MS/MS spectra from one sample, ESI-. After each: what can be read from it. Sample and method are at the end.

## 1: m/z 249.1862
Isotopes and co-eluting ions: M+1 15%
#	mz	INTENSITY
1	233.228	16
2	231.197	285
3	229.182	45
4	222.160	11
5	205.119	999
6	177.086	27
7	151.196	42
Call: Tentative composition C16H25O2-. This scan alone may not settle the call. Much of the strong signal is not assigned to this ion. It comes off at 4396 s. CE 35.

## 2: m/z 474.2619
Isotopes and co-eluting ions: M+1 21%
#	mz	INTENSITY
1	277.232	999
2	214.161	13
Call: Tentative composition C23H41NO7P-. This scan alone may not settle the call. It comes off at 4425 s. CE 35.

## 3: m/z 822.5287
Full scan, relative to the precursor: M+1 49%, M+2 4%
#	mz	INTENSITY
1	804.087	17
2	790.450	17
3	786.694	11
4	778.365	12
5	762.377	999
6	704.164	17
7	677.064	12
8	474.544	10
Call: Tentative composition C45H77NO10P-. Much of the strong signal is not assigned to this ion. It comes off at 4503 s. CE 35.

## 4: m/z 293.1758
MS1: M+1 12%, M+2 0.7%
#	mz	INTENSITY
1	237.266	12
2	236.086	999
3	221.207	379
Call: Composition C17H25O4-; not identified further. This scan alone may not settle the call. Much of the strong signal is not assigned to this ion. It comes off at 4474 s. CE 35.

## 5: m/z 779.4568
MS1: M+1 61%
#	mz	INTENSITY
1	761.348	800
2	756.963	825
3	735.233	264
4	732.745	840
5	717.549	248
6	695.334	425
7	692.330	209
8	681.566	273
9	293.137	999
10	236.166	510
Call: Tentative composition C42H67O13-. This scan alone may not settle the call. Much of the strong signal is not assigned to this ion. It comes off at 4461 s. CE 35.

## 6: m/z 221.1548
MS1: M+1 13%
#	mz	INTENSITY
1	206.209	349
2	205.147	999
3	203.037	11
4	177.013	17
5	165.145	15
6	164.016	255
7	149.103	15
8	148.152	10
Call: Tentative composition C14H21O2-. Much of the strong signal is not assigned to this ion. It comes off at 4475 s. CE 35.

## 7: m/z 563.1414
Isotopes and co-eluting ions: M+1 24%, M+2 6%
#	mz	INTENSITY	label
1	545.316	13
2	443.199	34
3	431.197	227
4	413.132	12
5	311.125	48
6	269.052	999	C8H13O10-
Call: Tentative composition C26H27O14-. Confidence 0.58. It comes off at 4501 s. CE 35.
Ranked candidates for C26H28O14 [M-H]-: 30% Apiin, O=c1cc(-c2ccc(O)cc2)oc2cc(OC3OC(CO)C(O)C(O)C3OC3OCC(O)(CO)C3O)cc(O)c12; 70% not listed

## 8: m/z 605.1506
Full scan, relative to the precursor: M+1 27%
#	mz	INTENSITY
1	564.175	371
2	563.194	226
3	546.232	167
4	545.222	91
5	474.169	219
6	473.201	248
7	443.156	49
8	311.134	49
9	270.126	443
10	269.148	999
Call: Tentative composition C28H29O15-. This scan alone may not settle the call. Much of the strong signal is not assigned to this ion. It comes off at 4480 s. CE 35.

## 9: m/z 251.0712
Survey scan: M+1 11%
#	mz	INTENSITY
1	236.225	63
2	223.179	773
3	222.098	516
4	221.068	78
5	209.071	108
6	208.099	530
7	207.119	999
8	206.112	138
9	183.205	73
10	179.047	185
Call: Tentative composition C16H11O3-. This scan alone may not settle the call. It comes off at 4430 s. CE 35.

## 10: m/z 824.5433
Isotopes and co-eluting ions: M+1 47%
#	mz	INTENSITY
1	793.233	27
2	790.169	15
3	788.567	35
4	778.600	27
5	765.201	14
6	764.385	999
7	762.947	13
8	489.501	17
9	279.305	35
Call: Tentative composition C45H79NO10P-. Much of the strong signal is not assigned to this ion. It comes off at 4543 s. CE 35.

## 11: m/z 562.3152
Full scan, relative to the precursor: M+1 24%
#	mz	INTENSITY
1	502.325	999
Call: Tentative composition C27H49NO9P-. This scan alone may not settle the call. Much of the strong signal is not assigned to this ion. It comes off at 4591 s. CE 35.

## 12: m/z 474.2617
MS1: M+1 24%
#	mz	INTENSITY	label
1	277.217	999	C18H29O2-
2	214.080	13
Call: Tentatively the lipid LPE 18:3 (C23H42NO7P, [M-H]-). This scan alone may not settle the call. Confidence 0.67. It comes off at 4421 s. CE 35.

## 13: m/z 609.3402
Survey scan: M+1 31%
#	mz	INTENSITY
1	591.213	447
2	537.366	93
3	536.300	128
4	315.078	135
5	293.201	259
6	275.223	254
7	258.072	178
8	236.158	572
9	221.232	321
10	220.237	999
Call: Tentative composition C34H50NaO8-. This ion alone may not settle the call. Much of the strong signal is not assigned to this ion. It comes off at 4453 s. CE 35.

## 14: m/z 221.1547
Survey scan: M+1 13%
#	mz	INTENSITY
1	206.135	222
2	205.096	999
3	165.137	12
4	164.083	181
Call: Tentative composition C14H21O2-. Much of the strong signal is not assigned to this ion. It comes off at 4443 s. CE 35.

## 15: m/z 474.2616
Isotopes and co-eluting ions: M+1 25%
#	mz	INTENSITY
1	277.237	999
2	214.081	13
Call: Tentative composition C23H41NO7P-. This scan alone may not settle the call. It comes off at 4423 s. CE 35.

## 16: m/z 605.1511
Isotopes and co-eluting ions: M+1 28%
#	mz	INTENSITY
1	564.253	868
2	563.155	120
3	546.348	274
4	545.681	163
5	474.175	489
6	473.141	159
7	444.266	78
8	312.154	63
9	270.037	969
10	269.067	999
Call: Tentative composition C28H29O15-. It comes off at 4551 s. CE 35.

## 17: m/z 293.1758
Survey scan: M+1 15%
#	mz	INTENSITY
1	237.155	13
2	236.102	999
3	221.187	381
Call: Composition C17H25O4-; not identified further. Much of the strong signal is not assigned to this ion. It comes off at 4436 s. CE 35.

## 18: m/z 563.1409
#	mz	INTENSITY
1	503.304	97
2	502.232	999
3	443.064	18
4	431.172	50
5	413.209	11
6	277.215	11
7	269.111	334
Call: Tentative composition C26H27O14-. This scan alone may not settle the call. Much of the strong signal is not assigned to this ion. The spectrum may be mixed. It comes off at 4538 s. CE 35.

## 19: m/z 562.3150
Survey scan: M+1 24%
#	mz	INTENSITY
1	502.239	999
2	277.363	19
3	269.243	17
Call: Tentative composition C27H49NO9P-. Much of the strong signal is not assigned to this ion. It comes off at 4521 s. CE 35.

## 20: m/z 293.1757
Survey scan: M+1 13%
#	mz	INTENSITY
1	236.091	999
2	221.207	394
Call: Tentative composition C17H25O4-. This scan alone may not settle the call. Much of the strong signal is not assigned to this ion. It comes off at 4469 s. CE 35.

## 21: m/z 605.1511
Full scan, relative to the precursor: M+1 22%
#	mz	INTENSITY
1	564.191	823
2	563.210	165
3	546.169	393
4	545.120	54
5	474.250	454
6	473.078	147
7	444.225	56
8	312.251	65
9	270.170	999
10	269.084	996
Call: Tentative composition C28H29O15-. This scan alone may not settle the call. Much of the strong signal is not assigned to this ion. It comes off at 4592 s. CE 35.

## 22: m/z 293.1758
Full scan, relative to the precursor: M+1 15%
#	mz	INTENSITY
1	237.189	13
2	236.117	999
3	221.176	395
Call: Tentative composition C17H25O4-. This scan alone may not settle the call. Much of the strong signal is not assigned to this ion. It comes off at 4472 s. CE 35.

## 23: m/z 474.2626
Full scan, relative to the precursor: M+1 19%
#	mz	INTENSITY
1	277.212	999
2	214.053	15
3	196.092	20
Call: Tentative composition C23H41NO7P-. This scan alone may not settle the call. It comes off at 4489 s. CE 35.

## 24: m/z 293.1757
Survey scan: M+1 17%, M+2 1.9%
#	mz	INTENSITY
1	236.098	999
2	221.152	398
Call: Tentative composition C17H25O4-. Much of the strong signal is not assigned to this ion. It comes off at 4438 s. CE 35.

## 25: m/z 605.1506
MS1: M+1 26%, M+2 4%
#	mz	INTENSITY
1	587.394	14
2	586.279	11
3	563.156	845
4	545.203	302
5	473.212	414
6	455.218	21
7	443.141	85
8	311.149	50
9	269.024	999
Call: Tentative composition C28H29O15-. This scan alone may not settle the call. Much of the strong signal is not assigned to this ion. It comes off at 4448 s. CE 35.

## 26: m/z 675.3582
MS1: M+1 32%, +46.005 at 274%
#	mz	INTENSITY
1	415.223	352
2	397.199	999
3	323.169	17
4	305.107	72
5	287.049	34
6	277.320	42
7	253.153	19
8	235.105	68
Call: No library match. Ranked ion formulas (unconfirmed): C27H56N4O13P- (score 0.29, explains 93%). It comes off at 4411 s. CE 35.

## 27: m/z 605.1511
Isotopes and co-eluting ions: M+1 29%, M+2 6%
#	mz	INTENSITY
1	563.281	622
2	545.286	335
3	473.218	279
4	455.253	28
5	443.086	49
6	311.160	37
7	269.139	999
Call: Tentative composition C28H29O15-. Much of the strong signal is not assigned to this ion. It comes off at 4530 s. CE 35.

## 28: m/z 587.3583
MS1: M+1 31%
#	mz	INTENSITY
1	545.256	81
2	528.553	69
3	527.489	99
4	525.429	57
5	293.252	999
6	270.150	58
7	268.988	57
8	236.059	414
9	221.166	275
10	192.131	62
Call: Tentative composition C34H51O8-. This scan alone may not settle the call. Much of the strong signal is not assigned to this ion. It comes off at 4450 s. CE 35.

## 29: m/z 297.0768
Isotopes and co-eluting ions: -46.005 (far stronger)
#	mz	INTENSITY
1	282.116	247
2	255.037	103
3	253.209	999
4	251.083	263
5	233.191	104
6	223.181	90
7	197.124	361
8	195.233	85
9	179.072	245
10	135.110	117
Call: Tentative composition C17H13O5-. This scan alone may not settle the call. Much of the strong signal is not assigned to this ion. It comes off at 4417 s. CE 35.

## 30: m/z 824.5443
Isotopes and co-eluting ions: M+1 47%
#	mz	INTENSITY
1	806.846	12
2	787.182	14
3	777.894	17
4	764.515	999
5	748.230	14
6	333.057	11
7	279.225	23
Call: Tentative composition C45H79NO10P-. Much of the strong signal is not assigned to this ion. It comes off at 4495 s. CE 35.

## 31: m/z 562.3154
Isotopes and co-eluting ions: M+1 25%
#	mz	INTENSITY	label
1	502.271	999	C25H43O8P-•
2	269.095	22
Call: Tentative composition C27H49NO9P-. This scan alone may not settle the call. Confidence 0.78. It comes off at 4588 s. CE 35.

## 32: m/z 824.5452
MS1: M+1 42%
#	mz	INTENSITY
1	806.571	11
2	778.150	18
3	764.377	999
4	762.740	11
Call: Tentative composition C45H79NO10P-. Much of the strong signal is not assigned to this ion. It comes off at 4586 s. CE 35.

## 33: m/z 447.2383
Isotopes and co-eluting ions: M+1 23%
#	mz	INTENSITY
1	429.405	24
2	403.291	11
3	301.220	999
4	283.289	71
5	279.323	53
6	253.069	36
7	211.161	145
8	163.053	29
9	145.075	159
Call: Tentative composition C25H35O7-. This scan alone may not settle the call. It comes off at 4572 s. CE 35.

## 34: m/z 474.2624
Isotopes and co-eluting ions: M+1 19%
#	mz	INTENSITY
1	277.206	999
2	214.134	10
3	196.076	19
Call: Tentative composition C23H41NO7P-. This scan alone may not settle the call. It comes off at 4491 s. CE 35.

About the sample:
Listed for the study as a whole: Petroselinum crispum, blank sample
Acquired on: LTQ-FT (Thermo Fisher Scientific)
Run details: tissue: shoot; organism: Petroselinum crispum; cultivar: Paramount
Project: LC-MS analysis of parsley
Accession: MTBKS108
